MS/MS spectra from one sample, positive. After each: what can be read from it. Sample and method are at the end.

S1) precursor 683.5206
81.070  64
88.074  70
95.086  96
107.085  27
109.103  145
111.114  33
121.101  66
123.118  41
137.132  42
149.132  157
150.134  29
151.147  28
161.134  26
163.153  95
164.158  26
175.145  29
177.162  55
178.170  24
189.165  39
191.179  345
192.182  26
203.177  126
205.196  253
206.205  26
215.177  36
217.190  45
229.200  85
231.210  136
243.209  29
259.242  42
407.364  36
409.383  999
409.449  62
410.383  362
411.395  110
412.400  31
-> By mass alone: 109.103 C8H13+, 95.086 C7H11+, 88.074 C4H10NO+. RT 17.7 min.

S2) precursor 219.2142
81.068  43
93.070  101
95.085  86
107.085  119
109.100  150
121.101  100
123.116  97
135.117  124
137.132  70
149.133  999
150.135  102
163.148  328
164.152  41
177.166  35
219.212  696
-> Unassigned. RT 17.9 min.

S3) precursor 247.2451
79.057  103
81.071  250 = C6H9+ (C12H22 lost)
83.083  91
84.091  32
93.070  48 = C7H9+ (C11H22 lost)
95.086  512 = C7H11+ (C11H20 lost)
96.018  34
96.088  47
97.100  40 = C7H13+ (C11H18 lost)
107.084  135 = C8H11+ (C10H20 lost)
107.942  35
109.101  703 = C8H13+ (C10H18 lost)
110.106  110
111.115  117 = C8H15+ (C10H16 lost)
113.972  34
119.086  80 = C9H11+ (C9H20 lost)
121.104  246
123.116  750 = C9H15+ (C9H16 lost)
135.117  191 = C10H15+ (C8H16 lost)
137.134  752 = C10H17+ (C8H14 lost)
149.133  315 = C11H17+ (C7H14 lost)
151.148  347 = C11H19+ (C7H12 lost)
161.137  101
163.149  597 = C12H19+ (C6H12 lost)
164.151  54
173.134  90
176.153  52
176.800  36
177.165  999 = C13H21+ (C5H10 lost)
178.166  133
187.150  36
191.179  618 = C14H23+ (C4H8 lost)
193.162  37
205.207  42
229.196  557
230.200  79
-> Ion formula probably C18H31+. (p = 0.74). RT 17.9 min.

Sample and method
Sample origin: Euphorbia abdelkuri
Mass spectrometer: Maxis II q-TOF
Preparation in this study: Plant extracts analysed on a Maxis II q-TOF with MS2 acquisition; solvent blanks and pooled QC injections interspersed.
Title: Various plant parts
Tags: Euphorbia, LC-MS
MassIVE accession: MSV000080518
